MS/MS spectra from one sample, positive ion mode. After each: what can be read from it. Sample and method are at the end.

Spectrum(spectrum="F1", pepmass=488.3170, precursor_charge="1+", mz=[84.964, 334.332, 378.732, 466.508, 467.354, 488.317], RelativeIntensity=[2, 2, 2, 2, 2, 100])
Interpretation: Composition C27H47NNaO3S+; not identified further. This ion alone may not settle the call. RT = 6.0 min

Spectrum(spectrum="F2", pepmass=441.3357, precursor_charge="1+", mz=[95.085, 98.984, 107.086, 109.101, 121.101, 149.133, 155.010, 187.148, 203.179, 441.335], RelativeIntensity=[63, 49, 40, 51, 52, 44, 100, 36, 36, 65], ann=["C7H11+", "", "C8H11+", "C8H13+", "C9H13+", "C11H17+", "", "C14H19+", "C15H23+", "C29H45O3+ (precursor)"])
Interpretation: Composition C29H45O3+; not identified further. This scan alone may not settle the call. RT = 6.0 min

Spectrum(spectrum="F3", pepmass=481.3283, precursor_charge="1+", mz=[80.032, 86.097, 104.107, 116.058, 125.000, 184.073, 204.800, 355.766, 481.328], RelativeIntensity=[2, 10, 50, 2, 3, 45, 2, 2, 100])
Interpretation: Fragments with one fitting formula: 104.107 C5H14NO+, 86.097 C5H12N+. RT = 6.0 min

Spectrum(spectrum="F4", pepmass=194.1174, precursor_charge="1+", mz=[58.066, 71.952, 111.968, 112.967, 112.978, 129.979, 130.989, 135.044, 148.977, 194.117], RelativeIntensity=[19, 21, 14, 4, 8, 8, 9, 63, 5, 100], ann=["C3H8N+", "", "", "", "", "", "", "C8H7O2+ loss of C3H9N", "", "C11H16NO2+ (precursor)"])
Interpretation: C11H16NO2+; most likely C11H16NO2 as [M]+. No structure assigned. RT = 6.0 min.
Structure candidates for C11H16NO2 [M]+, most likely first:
  0.48 (4-carboxyphenyl)methyl-trimethylazanium, C[N+](C)(C)Cc1ccc(C(=O)O)cc1
  0.03 (3-carboxyphenyl)methyl-trimethylazanium, C[N+](C)(C)Cc1cccc(C(=O)O)c1
  0.49 something else

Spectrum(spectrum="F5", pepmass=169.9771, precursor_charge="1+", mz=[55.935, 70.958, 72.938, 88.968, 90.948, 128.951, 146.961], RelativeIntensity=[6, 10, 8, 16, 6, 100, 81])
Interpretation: Reads as inorganic or metal-containing ion. RT = 6.1 min

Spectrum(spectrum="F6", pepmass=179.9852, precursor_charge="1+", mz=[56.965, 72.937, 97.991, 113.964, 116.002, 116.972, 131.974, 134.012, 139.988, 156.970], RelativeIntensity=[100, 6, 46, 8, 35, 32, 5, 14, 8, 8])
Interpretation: Reads as inorganic or metal-containing ion. RT = 6.3 min

Spectrum(spectrum="F7", pepmass=455.2764, precursor_charge="1+", mz=[57.034, 69.070, 71.086, 83.086, 95.086, 97.101, 98.984, 155.010, 173.021, 229.047], RelativeIntensity=[6, 6, 4, 7, 4, 7, 41, 100, 14, 10], ann=["C3H5O+", "C5H9+", "", "C6H11+", "C7H11+", "C7H13+", "H4O4P+", "C3H8O5P+", "C3H10O6P+", "C6H14O7P+"])
Interpretation: Tentatively the lipid LPG O-15:1 (C21H43O8P, [M+H]+). RT = 6.3 min

Spectrum(spectrum="F8", pepmass=471.3461, precursor_charge="1+", mz=[132.918, 133.101, 135.117, 175.148, 189.164, 191.178, 217.158, 289.322, 309.702, 471.347], RelativeIntensity=[7, 7, 8, 11, 27, 8, 9, 7, 7, 100], ann=["", "C10H13+", "C10H15+", "C13H19+", "C14H21+", "", "C15H21O+", "", "", "C30H47O4+ (precursor)"])
Interpretation: Tentatively enoxolone, CC1(C(=O)O)CCC2(C)CCC3(C)C(=CC(=O)C4C5(C)CCC(O)C(C)(C)C5CCC43C)C2C1 or a related isomer (C30H46O4, [M+H]+). Likely class: Prenol lipids. RT = 6.3 min.
Structure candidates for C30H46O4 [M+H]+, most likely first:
  0.34 enoxolone, CC1(C(=O)O)CCC2(C)CCC3(C)C(=CC(=O)C4C5(C)CCC(O)C(C)(C)C5CCC43C)C2C1
  0.09 CC12CC3C4=CCC5C6(C)CCC(O)C(C)(C)C6CCC5(C)C4(C)CCC3(C)C(O)C1OC2=O
  0.07 CC1(C)CCC23CCC4(C)C(C(=O)CC5C6(C)CCC(O)C(C)(C)C6CCC54C)C2C1OC3=O
  0.04 CC1(C(=O)O)CC(=O)C2(C)CCC3(C)C(=CCC4C5(C)CCC(O)C(C)(C)C5CCC43C)C2C1
  0.03 CC1(C(=O)O)CCC2(C)CCC3(C)C(=CCC4C5(C)CCC(O)C(C)(C=O)C5CCC43C)C2C1
  0.43 something else

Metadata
Species: Rattus norvegicus
MS platform: Q Exactive
Sample metadata: method: C18 reverse phase, positive mode, Q Exactive; extract: 50% MeOH; material: cecum; setting: site MI
Title: CMI - SEED - Cecum Metabolomics
Keywords: rat, cecum, SEED, CMI
Repository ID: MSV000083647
